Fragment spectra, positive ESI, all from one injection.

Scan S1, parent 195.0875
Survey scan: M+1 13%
**over 40%** 82.0524 110.0712 [C5H8N3+] 122.0710 [C6H8N3+]
**10 to 40%** 70.0652 [C4H8N+] 82.0651 [C5H8N+] 95.0606 [C5H7N2+] 98.0598 [C5H8NO+] 122.0606 [C7H8NO+] 125.0712 [C6H9N2O+] 150.0666 [C7H8N3O+] 167.0929 [C7H11N4O+] 178.0613 [C8H8N3O2+] 195.0880 [C8H11N4O2+ (precursor)]
**up to 10%** 74.9861 81.0450 [C4H5N2+] 109.0765 [C6H9N2+] 120.0495 134.0716 [C7H8N3+] 149.0793
Call: [M+H]+ of C8H10N4O2; a weak lead is Cyclo(-Gly-His), O=C1CNC(=O)C(Cc2cnc[nH]2)N1 or something close to it. Likely class: Carboxylic acids and derivatives. (p = 0.63). Eluted at 382 s. CE 50.
Ranked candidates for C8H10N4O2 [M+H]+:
  0.63 Cyclo(-Gly-His), O=C1CNC(=O)C(Cc2cnc[nH]2)N1
  0.37 none of these

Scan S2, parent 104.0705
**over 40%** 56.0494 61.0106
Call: C4H10NO2+; most likely C4H9NO2 as [M+H]+. No structure assigned. Much of the strong signal is not assigned to this ion. The spectrum may be mixed. Eluted at 382 s. CE 50.

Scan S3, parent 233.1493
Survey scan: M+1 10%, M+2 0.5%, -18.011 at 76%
**over 40%** 74.0600 [C3H8NO+]
**10 to 40%** 56.0494 [C3H6N+] 86.0964 [C5H12N+] 132.1018 [C6H14NO2+]
**up to 10%** 57.0334 58.0650 [C3H8N+] 84.0445 187.1440 [C9H19N2O2+]
Call: C10H21N2O4+; most likely C10H20N2O4 as [M+H]+. No structure assigned. Likely class: Carboxylic acids and derivatives. (p = 0.99). Eluted at 383 s. CE 50.
Ranked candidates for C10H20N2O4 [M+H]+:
  0.30 Threonylleucine, CC(C)CC(NC(=O)C(N)C(C)O)C(=O)O
  0.10 Thr-Ile, CCC(C)C(NC(=O)C(N)C(C)O)C(=O)O
  0.60 none of these

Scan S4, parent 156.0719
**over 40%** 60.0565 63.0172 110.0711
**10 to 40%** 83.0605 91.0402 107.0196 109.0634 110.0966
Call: Small ions: 110.0966 C7H12N+, 83.0605 C4H7N2+. Formula: undetermined. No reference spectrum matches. Eluted at 383 s. CE 50.

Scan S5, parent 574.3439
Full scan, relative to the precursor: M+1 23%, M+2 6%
**over 40%** 70.0650 [C4H8N+] 72.0809 [C4H10N+] 86.0966 [C5H12N+] 116.0705 [C5H10NO2+] 215.1386 [C10H19N2O3+]
**10 to 40%** 84.0445 [C4H6NO+] 118.0861 [C5H12NO2+] 367.4347 463.6874 500.8227
Call: C26H48N5O9+; most likely C26H47N5O9 as [M+H]+. No structure assigned. A better scan would help confirm this. (p = 0.92). Eluted at 384 s. CE 50.

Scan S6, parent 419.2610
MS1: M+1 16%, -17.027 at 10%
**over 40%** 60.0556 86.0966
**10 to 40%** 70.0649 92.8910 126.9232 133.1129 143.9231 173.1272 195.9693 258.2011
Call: Small ions: 86.0966 C5H12N+, 70.0649 C4H8N+. Possible markers: 86.0966 (leucine or isoleucine immonium), 70.0649 (proline immonium). Formula: undetermined. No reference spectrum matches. Eluted at 384 s. CE 50.

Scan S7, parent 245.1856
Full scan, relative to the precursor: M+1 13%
**over 40%** 86.0963 [C5H12N+]
**10 to 40%** 70.0650 [C4H8N+]
**up to 10%** 69.0698 [C5H9+] 86.0598 [C4H8NO+] 132.1018
Call: [M+H]+ of C12H24N2O3; a weak lead is H-Leu-Ile-OH, CCC(C)C(NC(=O)C(N)CC(C)C)C(=O)O or something close to it. Likely class: Carboxylic acids and derivatives. (p = 0.58). Eluted at 385 s. CE 50.

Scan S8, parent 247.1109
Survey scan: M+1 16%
**over 40%** 70.0650 [C4H8N+]
**up to 10%** 56.0495 [C3H6N+] 61.0103 [C2H5S+] 85.0649 104.0531 [C4H10NS+] 116.0703 [C5H10NO2+] 247.1104 [C10H19N2O3S+ (precursor)]
Call: [M+H]+ of C10H18N2O3S; probably Methionylproline, CSCCC(N)C(=O)N1CCCC1C(=O)O or a near isomer. Likely class: Carboxylic acids and derivatives. (p = 0.73). Eluted at 385 s. CE 50.
Ranked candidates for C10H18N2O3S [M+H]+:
  0.73 Methionylproline, CSCCC(N)C(=O)N1CCCC1C(=O)O
  0.04 Prolyl-Methionine, CSCCC(NC(=O)C1CCCN1)C(=O)O
  0.23 none of these

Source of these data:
Species: Escherichia coli
Instrument: Thermo Orbitrap Exploris 240
Strain: clinical isolate
Material: culture supernatant
Dose: 4x MIC
Time: 0 h
Study: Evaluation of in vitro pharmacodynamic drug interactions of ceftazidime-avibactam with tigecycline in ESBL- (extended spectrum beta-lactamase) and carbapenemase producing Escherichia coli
